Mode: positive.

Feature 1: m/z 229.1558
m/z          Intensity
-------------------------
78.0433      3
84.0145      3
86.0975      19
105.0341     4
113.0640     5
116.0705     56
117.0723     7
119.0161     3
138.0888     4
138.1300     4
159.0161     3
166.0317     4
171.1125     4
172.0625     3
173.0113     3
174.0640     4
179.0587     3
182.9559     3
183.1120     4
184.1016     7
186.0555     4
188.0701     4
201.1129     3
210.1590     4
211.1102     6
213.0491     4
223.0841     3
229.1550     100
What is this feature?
Likely formula C11H20N2O3 ([M+H]+, ion C11H21N2O3+). Class: Carboxylic acids and derivatives. (p = 0.75). RT = 0.8 min.
Annotated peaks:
105.0341 C7H5O+ (loss of C4H16N2O2)
116.0705 C5H10NO2+ (loss of C6H11NO)
171.1125 C8H15N2O2+ (loss of C3H6O)
183.1120 C9H15N2O2+ (loss of C2H6O)
229.1550 C11H21N2O3+ precursor

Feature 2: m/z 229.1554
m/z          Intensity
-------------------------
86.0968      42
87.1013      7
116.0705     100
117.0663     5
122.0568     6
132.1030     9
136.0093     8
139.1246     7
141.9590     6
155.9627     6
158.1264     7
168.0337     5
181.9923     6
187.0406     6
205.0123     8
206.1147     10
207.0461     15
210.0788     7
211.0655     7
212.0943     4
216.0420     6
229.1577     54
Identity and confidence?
Tentative formulas, best first: C11H21N2O3+, score 0.10. Low-mass fragments fit 116.0705 C5H10NO2+, 86.0968 C5H12N+. Possible markers: 86.0968 (leucine or isoleucine immonium). RT = 0.8 min

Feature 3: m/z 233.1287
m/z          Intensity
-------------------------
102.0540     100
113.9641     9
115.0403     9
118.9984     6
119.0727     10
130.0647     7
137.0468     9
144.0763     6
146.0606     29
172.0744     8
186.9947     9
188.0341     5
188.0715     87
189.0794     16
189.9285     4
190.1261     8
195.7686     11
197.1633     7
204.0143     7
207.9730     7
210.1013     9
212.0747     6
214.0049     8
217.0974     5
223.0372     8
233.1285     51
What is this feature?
Likely 2-(dimethylamino)-3-(1H-indol-3-yl)propanoic acid, CN(C)C(Cc1c[nH]c2ccccc12)C(=O)O (C13H16N2O2, [M+H]+). Class: Indoles and derivatives. (p = 0.74). RT = 1.2 min.
Candidates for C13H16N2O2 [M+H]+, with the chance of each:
2-(dimethylamino)-3-(1H-indol-3-yl)propanoic acid, CN(C)C(Cc1c[nH]c2ccccc12)C(=O)O: 0.74
not listed: 0.26
Annotated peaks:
102.0540 C4H8NO2+ (piece *C(C(=O)O)N(C)C)
130.0647 C9H8N+ indolylmethyl (quinolinium)
146.0606 C9H8NO+ (loss of C4H9NO)
172.0744 C11H10NO+ (loss of C2H7NO)
188.0715 C11H10NO2+ (loss of C2H7N)
189.0794 C11H11NO2+•
217.0974 C12H13N2O2+ (loss of CH4)
233.1285 C13H17N2O2+ precursor

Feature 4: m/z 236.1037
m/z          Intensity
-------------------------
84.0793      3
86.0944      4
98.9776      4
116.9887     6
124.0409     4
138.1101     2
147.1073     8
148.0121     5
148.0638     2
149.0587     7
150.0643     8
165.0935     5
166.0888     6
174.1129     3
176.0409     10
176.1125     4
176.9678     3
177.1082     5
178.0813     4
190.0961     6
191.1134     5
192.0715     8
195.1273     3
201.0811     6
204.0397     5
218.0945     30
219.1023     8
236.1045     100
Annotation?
Ion formula probably C11H14N3O3+. This scan alone may not settle the call. RT = 0.9 min

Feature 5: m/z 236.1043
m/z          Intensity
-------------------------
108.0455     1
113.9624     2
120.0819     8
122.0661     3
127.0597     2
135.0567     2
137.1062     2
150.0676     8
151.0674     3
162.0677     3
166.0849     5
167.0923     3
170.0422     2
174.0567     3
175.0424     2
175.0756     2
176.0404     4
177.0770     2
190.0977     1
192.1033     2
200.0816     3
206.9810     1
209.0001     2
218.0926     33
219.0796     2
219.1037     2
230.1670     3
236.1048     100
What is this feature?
Tentative formulas, best first: C11H14N3O3+, score 0.56. Top candidate: [M+H]+ of C11H13N3O3. Under C11H14N3O3+: fragment formulas: 218.0926 C11H12N3O2+, 200.0816 C11H10N3O+, 137.1062 C8H13N2+. Losses from the precursor: H2O to 218.0926. RT = 0.9 min

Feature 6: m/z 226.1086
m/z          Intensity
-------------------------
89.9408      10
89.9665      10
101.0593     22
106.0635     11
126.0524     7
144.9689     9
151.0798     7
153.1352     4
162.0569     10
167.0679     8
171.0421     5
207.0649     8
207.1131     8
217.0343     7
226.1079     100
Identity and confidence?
Ion formula probably C11H16NO4+. This scan alone may not settle the call. RT = 0.7 min

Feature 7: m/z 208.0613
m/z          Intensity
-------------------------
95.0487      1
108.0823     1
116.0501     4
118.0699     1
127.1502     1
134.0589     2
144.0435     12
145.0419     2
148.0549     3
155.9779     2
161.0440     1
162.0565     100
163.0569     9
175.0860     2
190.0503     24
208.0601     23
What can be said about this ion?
The ion is C10H10NO4+. This scan alone may not settle the call. RT = 0.7 min

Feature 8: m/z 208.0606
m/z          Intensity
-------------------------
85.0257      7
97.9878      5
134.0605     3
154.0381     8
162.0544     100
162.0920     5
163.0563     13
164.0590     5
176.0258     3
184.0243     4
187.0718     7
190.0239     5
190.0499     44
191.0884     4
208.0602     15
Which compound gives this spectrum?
Likely formula C10H9NO4 ([M+H]+, ion C10H10NO4+). This scan alone may not settle the call. (p = 0.92). RT = 1.6 min.
Annotated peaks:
97.9878 C3NO3+ (loss of C7H10O)
162.0544 C9H8NO2+ (loss of CH2O2)
190.0499 C10H8NO3+ (loss of H2O)
208.0602 C10H10NO4+ precursor

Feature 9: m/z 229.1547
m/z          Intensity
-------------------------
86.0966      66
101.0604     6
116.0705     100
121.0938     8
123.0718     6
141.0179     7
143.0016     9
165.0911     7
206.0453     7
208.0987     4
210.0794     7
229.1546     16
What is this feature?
Likely formula C11H20N2O3 ([M+H]+, ion C11H21N2O3+). Class: Carboxylic acids and derivatives. (p = 0.81). RT = 0.9 min.
Candidates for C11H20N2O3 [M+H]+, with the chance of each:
H-Ile-Pro-OH, CCC(C)C(N)C(=O)N1CCCC1C(=O)O: 0.22
Leucylproline, CC(C)CC(N)C(=O)N1CCCC1C(=O)O: 0.11
not listed: 0.67
Annotated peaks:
86.0966 C5H12N+ (loss of C6H9NO3)
101.0604 C5H9O2+ (loss of C6H12N2O)
116.0705 C5H10NO2+ (loss of C6H11NO)
165.0911 C10H13O2+ (loss of CH8N2O)
229.1546 C11H21N2O3+ precursor

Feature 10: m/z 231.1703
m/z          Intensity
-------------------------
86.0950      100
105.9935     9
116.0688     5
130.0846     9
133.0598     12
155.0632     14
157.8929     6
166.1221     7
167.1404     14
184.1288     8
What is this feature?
The ion is C11H23N2O3+. This scan alone may not settle the call. RT = 0.9 min

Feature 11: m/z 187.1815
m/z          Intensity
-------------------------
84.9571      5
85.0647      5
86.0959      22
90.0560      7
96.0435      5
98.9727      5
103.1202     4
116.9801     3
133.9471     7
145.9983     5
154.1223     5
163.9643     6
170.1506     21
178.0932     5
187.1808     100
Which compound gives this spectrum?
Likely formula C10H22N2O ([M+H]+, ion C10H23N2O+). RT = 1.0 min

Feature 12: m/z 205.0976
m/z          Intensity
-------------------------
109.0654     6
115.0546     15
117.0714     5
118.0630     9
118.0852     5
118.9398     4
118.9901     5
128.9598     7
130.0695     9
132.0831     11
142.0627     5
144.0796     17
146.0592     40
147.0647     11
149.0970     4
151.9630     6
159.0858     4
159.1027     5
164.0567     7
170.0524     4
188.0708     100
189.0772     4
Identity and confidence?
Likely Tryptophan, NC(Cc1c[nH]c2ccccc12)C(=O)O (C11H12N2O2, [M+H]+). Class: Indoles and derivatives. (p = 0.81). RT = 0.9 min.
Candidates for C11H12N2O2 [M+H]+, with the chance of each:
Tryptophan, NC(Cc1c[nH]c2ccccc12)C(=O)O: 0.81
not listed: 0.19
Annotated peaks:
109.0654 C7H9O+ (loss of C4H4N2O)
115.0546 C9H7+ (loss of C2H6N2O2)
144.0796 C10H10N+ (loss of CH3NO2)
146.0592 C9H8NO+ (loss of C2H5NO)
149.0970 C10H13O+ (loss of CN2O)
188.0708 C11H10NO2+ (loss of NH3)

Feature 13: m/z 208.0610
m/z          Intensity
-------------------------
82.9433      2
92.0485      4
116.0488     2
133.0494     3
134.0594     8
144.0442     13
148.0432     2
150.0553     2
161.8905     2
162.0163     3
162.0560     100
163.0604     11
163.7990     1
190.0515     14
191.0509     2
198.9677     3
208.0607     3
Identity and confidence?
The ion is C10H10NO4+. This scan alone may not settle the call. RT = 1.5 min

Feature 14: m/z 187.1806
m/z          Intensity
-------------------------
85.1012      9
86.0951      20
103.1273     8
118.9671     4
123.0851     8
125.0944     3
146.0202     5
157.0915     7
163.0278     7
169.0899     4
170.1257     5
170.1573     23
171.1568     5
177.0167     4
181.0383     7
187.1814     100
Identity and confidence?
Likely formula C10H22N2O ([M+H]+, ion C10H23N2O+). RT = 1.0 min

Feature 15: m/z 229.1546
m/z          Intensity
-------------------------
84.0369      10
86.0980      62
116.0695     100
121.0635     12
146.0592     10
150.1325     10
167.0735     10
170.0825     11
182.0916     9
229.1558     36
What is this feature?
The ion is C11H21N2O3+. This scan alone may not settle the call. RT = 0.8 min

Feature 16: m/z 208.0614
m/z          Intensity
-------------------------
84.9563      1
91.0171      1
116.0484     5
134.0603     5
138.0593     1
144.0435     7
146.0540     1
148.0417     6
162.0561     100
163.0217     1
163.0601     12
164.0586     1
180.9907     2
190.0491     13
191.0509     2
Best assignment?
The ion is C10H10NO4+. This scan alone may not settle the call. RT = 1.5 min

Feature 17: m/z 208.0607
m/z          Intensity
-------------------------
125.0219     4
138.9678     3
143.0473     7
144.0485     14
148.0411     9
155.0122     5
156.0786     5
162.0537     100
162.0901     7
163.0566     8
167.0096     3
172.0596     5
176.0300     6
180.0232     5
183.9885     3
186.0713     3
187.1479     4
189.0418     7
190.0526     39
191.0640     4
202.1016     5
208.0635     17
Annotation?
Likely formula C10H9NO4 ([M+H]+, ion C10H10NO4+). This scan alone may not settle the call. (p = 0.92). RT = 0.7 min.
Annotated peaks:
162.0537 C9H8NO2+ (loss of CH2O2)

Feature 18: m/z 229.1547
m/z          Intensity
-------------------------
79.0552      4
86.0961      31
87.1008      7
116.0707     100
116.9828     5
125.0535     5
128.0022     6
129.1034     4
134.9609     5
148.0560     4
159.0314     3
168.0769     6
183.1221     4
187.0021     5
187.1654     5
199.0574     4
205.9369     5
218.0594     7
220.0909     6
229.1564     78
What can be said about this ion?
Tentative formulas, best first: C11H21N2O3+, score 0.26. Low-mass fragments fit 116.0707 C5H10NO2+, 86.0961 C5H12N+. Possible markers: 86.0961 (leucine or isoleucine immonium). RT = 0.9 min

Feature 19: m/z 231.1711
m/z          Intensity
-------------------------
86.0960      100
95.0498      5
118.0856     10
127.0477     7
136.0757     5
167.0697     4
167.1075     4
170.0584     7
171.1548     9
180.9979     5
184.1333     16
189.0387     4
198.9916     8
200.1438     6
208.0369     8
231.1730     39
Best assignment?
Likely formula C11H22N2O3 ([M+H]+, ion C11H23N2O3+). Class: Carboxylic acids and derivatives. (p = 0.76). RT = 0.7 min.
Candidates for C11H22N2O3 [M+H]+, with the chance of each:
Leucylvaline, CC(C)CC(N)C(=O)NC(C(=O)O)C(C)C: 0.13
not listed: 0.87
Annotated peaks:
86.0960 C5H12N+ (loss of C6H11NO3)
95.0498 C6H7O+ (loss of C5H16N2O2)
118.0856 C5H12NO2+ (loss of C6H11NO)
136.0757 C8H10NO+ (loss of C3H13NO2)
184.1333 C10H18NO2+ (loss of CH5NO)
